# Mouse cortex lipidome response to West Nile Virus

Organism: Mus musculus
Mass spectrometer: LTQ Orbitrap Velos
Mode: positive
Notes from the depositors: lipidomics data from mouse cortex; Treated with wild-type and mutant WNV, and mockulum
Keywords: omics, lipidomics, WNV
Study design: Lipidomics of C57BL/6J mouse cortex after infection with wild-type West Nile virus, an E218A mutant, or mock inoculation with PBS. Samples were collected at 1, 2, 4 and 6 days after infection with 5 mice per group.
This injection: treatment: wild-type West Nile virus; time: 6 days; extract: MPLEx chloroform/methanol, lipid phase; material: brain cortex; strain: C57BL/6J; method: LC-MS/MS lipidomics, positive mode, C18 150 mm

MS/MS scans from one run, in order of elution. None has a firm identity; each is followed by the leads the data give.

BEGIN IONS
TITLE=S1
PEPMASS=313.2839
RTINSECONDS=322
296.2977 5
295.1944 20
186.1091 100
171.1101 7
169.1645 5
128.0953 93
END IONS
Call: Composition C18H37N2O2+; not identified further. A better scan would help confirm this. Much of the strong signal is not assigned to this ion.

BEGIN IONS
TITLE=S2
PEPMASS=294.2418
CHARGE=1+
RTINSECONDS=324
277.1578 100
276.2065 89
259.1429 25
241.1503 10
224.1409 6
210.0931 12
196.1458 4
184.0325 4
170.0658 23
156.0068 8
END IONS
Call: Best ion formula, uncertain: C18H32NO2+. Much of the strong signal is not assigned to this ion.

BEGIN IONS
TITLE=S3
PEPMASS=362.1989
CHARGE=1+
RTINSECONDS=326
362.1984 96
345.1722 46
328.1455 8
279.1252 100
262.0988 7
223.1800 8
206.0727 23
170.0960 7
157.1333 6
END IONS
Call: Ranked ion formulas (unconfirmed): C20H29ClN3O+ 0.29. Precursor loses NH3 to 345.1722. Small ions: 170.0960 C12H12N+, 157.1333 C8H17N2O+.

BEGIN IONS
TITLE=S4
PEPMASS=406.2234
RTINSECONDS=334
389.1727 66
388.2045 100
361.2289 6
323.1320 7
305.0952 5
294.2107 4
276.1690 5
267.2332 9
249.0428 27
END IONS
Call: Composition C22H33ClN3O2+; not identified further. A better scan would help confirm this. Much of the strong signal is not assigned to this ion.

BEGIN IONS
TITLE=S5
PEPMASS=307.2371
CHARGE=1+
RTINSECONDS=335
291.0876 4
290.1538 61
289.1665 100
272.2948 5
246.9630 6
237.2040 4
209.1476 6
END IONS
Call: Composition C18H31N2O2+; not identified further. A better scan would help confirm this. Much of the strong signal is not assigned to this ion.

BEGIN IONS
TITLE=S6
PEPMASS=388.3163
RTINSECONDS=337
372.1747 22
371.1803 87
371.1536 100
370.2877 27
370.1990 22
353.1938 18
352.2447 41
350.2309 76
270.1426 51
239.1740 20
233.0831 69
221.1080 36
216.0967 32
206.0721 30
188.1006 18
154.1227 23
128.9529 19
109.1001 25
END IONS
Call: Small ions: 154.1227 C9H16NO+, 109.1001 C8H13+.

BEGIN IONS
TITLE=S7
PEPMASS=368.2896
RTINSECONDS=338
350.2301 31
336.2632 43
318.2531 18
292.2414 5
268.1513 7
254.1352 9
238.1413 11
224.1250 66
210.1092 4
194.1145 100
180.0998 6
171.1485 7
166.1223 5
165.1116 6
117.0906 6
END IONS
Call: Precursor loses CH4O to 336.2632. Small ions: 117.0906 C6H13O2+.

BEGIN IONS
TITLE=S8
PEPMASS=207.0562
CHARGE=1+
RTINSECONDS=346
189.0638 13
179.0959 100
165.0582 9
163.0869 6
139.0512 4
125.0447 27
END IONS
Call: Composition C12H12ClO+; not identified further. A better scan would help confirm this. Much of the strong signal is not assigned to this ion.

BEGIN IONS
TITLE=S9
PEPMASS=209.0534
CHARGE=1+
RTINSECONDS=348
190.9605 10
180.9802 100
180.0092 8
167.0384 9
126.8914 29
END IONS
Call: Best ion formula, uncertain: C12H12ClO+. What was isolated is the M+2 isotope of that ion.

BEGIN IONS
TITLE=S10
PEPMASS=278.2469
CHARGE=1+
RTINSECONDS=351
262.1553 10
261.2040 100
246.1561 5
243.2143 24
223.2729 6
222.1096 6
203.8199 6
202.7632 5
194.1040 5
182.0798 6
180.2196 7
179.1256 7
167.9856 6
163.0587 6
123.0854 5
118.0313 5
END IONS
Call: Composition C18H32NO+; not identified further. A better scan would help confirm this. Much of the strong signal is not assigned to this ion.

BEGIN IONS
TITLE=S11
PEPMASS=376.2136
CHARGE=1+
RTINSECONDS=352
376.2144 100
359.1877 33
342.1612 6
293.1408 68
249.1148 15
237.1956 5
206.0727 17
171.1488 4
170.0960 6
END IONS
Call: Likely formula C21H30ClN3O ([M+H]+, ion C21H31ClN3O+).
Peaks:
  170.0960 = C12H12N+
  171.1488 = C9H19N2O+
  206.0727 = C12H13ClN+ (loss of C9H18N2O)
  237.1956 = C14H25N2O+ (loss of C7H6ClN)
  249.1148 = C14H18ClN2+ (loss of C7H13NO)
  293.1408 = C16H22ClN2O+ (loss of C5H9N)
  359.1877 = C21H28ClN2O+ (loss of NH3)
  376.2144 = C21H31ClN3O+ precursor

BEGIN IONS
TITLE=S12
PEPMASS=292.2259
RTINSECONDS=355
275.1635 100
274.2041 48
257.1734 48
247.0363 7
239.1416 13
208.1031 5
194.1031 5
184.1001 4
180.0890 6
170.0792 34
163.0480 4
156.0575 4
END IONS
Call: Best ion formula, uncertain: C18H30NO2+. Much of the strong signal is not assigned to this ion.

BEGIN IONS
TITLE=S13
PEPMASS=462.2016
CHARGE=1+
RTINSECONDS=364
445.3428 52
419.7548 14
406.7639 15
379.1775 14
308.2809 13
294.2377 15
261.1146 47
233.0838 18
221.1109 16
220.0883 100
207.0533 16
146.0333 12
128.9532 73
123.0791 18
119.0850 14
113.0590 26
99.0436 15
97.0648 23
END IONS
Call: Small ions: 119.0850 C9H11+, 97.0648 C6H9O+.

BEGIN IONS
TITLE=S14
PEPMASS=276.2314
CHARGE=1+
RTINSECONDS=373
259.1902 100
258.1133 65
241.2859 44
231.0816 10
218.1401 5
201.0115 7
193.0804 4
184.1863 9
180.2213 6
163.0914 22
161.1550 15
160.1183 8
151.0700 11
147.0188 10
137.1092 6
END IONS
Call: Composition C18H30NO+; not identified further. A better scan would help confirm this. Much of the strong signal is not assigned to this ion.

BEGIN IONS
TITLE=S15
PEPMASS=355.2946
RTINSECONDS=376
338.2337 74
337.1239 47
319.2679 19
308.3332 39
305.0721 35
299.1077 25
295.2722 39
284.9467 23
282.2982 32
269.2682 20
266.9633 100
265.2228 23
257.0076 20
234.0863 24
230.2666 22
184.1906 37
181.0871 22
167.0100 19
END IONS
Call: Best ion formula, uncertain: C20H39N2O3+. A better scan would help confirm this.
